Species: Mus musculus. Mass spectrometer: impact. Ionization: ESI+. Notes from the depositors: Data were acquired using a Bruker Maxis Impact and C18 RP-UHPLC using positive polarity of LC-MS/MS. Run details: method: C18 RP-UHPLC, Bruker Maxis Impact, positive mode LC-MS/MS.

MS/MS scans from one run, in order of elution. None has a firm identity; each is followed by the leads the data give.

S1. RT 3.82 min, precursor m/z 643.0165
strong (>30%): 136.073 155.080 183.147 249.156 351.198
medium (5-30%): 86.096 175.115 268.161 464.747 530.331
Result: Small ions: 86.096 C5H12N+.

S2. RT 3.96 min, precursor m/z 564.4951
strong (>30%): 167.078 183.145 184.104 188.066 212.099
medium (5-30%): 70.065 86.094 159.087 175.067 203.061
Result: Small ions: 70.065 C4H8N+.

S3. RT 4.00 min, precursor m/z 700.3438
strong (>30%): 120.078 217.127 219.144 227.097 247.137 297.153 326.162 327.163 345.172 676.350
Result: Unknown.

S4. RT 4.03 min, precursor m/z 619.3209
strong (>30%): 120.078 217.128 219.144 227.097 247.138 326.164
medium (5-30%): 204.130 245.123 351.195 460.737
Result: Tentative composition C33H43N6O6+.
Fragment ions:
- 217.128: C8H17N4O3+
- 219.144: C8H19N4O3+
- 227.097: C5H15N4O6+
- 245.123: C9H17N4O4+
- 247.138: C9H19N4O4+
- 326.164: C22H20N3+
- 351.195: C23H27O3+

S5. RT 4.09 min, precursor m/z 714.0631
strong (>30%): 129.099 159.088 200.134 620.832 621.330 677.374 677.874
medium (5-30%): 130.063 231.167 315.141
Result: No annotation.

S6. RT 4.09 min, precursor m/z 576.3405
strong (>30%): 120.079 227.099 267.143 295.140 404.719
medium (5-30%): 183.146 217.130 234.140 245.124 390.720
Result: Tentative composition C29H46N5O7+. The call may need more than this one scan.
Fragment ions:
- 217.130: C8H17N4O3+
- 227.099: C5H15N4O6+
- 234.140: C18H18+•
- 245.124: C9H17N4O4+
- 295.140: C13H19N4O4+

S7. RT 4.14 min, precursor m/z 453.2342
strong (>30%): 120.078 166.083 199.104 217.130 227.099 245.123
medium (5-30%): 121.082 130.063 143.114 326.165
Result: No confident match or formula.

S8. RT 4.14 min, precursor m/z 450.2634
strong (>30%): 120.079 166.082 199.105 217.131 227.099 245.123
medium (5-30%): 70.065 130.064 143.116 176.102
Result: Small ions: 70.065 C4H8N+.

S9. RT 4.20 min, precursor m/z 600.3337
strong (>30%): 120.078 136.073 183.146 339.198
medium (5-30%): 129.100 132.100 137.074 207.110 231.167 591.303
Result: No annotation.

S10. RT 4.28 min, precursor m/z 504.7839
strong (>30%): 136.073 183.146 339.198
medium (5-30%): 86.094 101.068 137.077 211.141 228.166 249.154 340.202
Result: No annotation.

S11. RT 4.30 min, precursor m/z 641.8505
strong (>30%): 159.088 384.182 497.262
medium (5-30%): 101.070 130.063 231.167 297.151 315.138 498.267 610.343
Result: Small ions: 101.070 C4H9N2O+.

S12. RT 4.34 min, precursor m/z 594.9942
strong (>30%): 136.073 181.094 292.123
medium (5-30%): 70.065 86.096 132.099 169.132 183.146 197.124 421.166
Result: Small ions: 86.096 C5H12N+, 70.065 C4H8N+.

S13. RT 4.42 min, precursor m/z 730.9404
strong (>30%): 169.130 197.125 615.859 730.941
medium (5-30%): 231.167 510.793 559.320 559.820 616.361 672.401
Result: No annotation.

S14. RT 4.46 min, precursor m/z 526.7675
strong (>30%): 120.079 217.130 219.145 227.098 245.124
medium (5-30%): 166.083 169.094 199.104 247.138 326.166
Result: Unknown.

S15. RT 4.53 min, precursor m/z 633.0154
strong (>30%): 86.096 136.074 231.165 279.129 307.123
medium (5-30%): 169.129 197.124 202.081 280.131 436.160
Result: Small ions: 86.096 C5H12N+.

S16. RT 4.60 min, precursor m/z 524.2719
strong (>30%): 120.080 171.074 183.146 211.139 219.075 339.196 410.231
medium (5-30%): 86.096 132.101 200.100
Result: Small ions: 86.096 C5H12N+.

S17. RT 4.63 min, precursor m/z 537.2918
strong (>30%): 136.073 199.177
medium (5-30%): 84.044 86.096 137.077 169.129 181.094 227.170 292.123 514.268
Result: Small ions: 86.096 C5H12N+, 84.044 C4H6NO+.

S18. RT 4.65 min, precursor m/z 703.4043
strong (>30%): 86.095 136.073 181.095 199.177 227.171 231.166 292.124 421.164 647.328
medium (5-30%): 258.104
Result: Small ions: 86.095 C5H12N+.

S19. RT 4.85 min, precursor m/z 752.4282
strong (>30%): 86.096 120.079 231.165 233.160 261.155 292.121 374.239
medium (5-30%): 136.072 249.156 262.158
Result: Small ions: 86.096 C5H12N+.

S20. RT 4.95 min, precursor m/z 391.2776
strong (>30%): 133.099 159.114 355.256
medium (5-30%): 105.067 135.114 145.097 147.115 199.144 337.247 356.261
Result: Losses from the precursor: 2 H2O to 355.256, 3 H2O to 337.247.

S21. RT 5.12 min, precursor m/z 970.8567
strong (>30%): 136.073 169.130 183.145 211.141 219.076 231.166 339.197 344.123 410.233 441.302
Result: Unknown.

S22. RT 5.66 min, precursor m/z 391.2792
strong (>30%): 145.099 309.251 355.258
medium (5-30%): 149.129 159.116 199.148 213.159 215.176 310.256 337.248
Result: Losses from the precursor: 2 H2O to 355.258, 3 H2O to 337.248.

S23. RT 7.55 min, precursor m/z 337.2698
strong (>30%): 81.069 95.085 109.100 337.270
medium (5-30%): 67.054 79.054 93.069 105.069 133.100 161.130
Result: Small ions: 95.085 C7H11+, 79.054 C6H7+, 67.054 C5H7+.

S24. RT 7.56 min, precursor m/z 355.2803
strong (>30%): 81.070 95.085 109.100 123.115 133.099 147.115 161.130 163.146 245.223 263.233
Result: Small ions: 81.070 C6H9+. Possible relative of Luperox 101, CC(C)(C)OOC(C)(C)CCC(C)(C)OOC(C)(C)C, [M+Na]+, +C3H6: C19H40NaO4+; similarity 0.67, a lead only.

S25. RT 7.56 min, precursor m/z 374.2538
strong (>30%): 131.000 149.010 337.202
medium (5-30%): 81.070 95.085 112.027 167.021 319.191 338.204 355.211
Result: Small ions: 95.085 C7H11+, 81.070 C6H9+.

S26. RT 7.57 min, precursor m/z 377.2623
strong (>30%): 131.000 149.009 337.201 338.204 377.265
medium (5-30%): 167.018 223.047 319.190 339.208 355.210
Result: No annotation.

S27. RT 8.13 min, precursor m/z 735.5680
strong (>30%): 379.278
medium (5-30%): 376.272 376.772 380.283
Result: Tentative composition C42H80NaO8+. A better scan would help confirm this.
Fragment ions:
- 379.278: C21H40NaO4+

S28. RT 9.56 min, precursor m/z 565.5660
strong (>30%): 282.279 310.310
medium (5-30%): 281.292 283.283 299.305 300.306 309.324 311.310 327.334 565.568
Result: [M+H]+ of C36H72N2O2; probably N-[2-(hexadecanoylamino)ethyl]octadecanamide, CCCCCCCCCCCCCCCCCC(=O)NCCNC(=O)CCCCCCCCCCCCCCC or a near isomer. Class: Fatty Acyls.
Chance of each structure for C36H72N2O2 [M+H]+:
- N-[2-(hexadecanoylamino)ethyl]octadecanamide, CCCCCCCCCCCCCCCCCC(=O)NCCNC(=O)CCCCCCCCCCCCCCC: 73%
- other: 27%
Fragment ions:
- 281.292: C18H37N2+
- 282.279: C18H36NO+
- 299.305: C18H39N2O+
- 309.324: C20H41N2+
- 310.310: C20H40NO+
- 327.334: C20H43N2O+
- 565.568: C36H73N2O2+ precursor

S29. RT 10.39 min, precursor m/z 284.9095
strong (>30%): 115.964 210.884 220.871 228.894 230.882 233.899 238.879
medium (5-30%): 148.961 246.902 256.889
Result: Likely inorganic or metal-containing ion.

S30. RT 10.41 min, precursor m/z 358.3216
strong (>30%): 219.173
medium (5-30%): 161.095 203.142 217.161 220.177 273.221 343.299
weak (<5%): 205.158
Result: Tentative formulas, best first: C23H40N3+ (65% of fragment height).
